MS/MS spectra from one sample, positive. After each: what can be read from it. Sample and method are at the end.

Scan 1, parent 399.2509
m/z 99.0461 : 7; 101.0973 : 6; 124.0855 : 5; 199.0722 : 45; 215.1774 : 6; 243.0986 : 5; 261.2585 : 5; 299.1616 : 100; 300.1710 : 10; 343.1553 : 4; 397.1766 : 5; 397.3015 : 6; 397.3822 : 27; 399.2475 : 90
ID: [M+H]+ of C18H39O7P; best candidate, uncertain: Tri(butoxyethyl)phosphate, CCCCOCCOP(=O)(OCCOCCCC)OCCOCCCC. Likely class: Organic phosphoric acids and derivatives. Estimated probability 0.56. It comes off at 9.8 min.
Peak assignments: 399.2475 C18H40O7P+ precursor | 299.1616 C12H28O6P+ | 243.0986 C8H20O6P+ | 215.1774 C16H23+ | 199.0722 C6H16O5P+ | 101.0973 C6H13O+
Possible structures for C18H39O7P [M+H]+ (probability): Tri(butoxyethyl)phosphate, CCCCOCCOP(=O)(OCCOCCCC)OCCOCCCC: 0.72 | tris[1-(2-methylpropoxy)ethyl] phosphate, CC(C)COC(C)OP(=O)(OC(C)OCC(C)C)OC(C)OCC(C)C: 0.07 | something else: 0.21

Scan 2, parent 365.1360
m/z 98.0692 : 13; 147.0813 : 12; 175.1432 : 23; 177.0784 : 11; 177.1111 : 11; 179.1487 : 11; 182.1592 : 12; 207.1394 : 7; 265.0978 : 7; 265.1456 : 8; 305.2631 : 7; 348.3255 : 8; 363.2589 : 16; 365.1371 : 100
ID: Best ion formula, uncertain: C20H22NaO5+. Another ion of the same compound would help confirm this. It comes off at 9.8 min.

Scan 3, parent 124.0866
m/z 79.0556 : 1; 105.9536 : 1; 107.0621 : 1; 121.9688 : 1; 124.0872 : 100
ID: Ion C6H10N3+, likely [M+H]+ of C6H9N3; structure open. It comes off at 9.9 min.

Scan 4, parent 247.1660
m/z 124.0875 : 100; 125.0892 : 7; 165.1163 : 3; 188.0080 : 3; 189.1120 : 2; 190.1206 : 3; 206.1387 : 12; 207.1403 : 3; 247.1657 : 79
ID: Best ion formula, uncertain: C12H19N6+. Estimated probability 0.74. It comes off at 9.9 min.
Peak assignments: 247.1657 C12H19N6+ precursor | 206.1387 C10H16N5+ loss of C2H3N | 124.0875 C6H10N3+

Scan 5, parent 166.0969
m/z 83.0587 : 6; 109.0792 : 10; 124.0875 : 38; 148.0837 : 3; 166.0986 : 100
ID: Best ion formula, uncertain: C8H12N3O+. This scan alone may not settle the call. Estimated probability 0.65. It comes off at 9.9 min.
Peak assignments: 166.0986 C8H12N3O+ precursor | 124.0875 C6H10N3+ loss of C2H2O

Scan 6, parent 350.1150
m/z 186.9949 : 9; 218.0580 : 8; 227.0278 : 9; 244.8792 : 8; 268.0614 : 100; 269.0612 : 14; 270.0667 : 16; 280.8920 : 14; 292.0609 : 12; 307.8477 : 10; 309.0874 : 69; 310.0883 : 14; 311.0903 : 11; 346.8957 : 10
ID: Tentative formulas, best first: C16H20N3O4S+ (62% of fragment height). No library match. It comes off at 9.9 min.

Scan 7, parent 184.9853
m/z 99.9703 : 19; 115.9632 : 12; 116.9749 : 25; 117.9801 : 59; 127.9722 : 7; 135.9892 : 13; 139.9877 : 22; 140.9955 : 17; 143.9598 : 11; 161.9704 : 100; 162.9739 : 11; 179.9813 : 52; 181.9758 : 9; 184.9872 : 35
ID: Likely inorganic or metal-containing ion. Estimated probability 0.80. It comes off at 10.0 min.

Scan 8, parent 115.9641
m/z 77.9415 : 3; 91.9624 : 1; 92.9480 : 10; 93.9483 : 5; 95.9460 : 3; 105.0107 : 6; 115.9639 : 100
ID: Likely inorganic or metal-containing ion. This scan alone may not settle the call. Estimated probability 0.69. It comes off at 10.0 min.

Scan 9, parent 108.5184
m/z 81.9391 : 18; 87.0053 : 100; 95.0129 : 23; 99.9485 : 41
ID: Likely inorganic or metal-containing ion. This scan alone may not settle the call. Estimated probability 0.73. It comes off at 10.0 min.

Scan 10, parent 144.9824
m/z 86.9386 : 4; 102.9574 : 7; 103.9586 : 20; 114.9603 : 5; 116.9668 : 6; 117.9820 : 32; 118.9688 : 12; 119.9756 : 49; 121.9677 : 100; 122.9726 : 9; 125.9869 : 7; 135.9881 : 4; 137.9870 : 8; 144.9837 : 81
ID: Likely inorganic or metal-containing ion. Estimated probability 0.80. It comes off at 10.0 min.

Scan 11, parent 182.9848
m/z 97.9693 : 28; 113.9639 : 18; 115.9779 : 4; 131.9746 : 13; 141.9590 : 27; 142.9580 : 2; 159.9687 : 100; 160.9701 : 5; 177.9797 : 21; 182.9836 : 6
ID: Likely inorganic or metal-containing ion. Estimated probability 0.80. It comes off at 10.0 min.

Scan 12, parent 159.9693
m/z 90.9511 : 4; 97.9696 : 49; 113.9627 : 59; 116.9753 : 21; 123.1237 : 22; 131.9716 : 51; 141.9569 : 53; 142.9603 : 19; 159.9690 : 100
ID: Likely inorganic or metal-containing ion. Estimated probability 0.80. It comes off at 10.0 min.

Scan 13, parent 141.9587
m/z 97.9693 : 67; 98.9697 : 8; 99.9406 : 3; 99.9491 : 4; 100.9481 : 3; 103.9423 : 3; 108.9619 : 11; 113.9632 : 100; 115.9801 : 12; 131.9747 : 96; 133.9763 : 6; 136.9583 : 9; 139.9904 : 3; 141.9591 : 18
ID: Likely inorganic or metal-containing ion. Estimated probability 0.80. It comes off at 10.0 min.

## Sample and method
Instrument: maXis
Run type: blank
Study: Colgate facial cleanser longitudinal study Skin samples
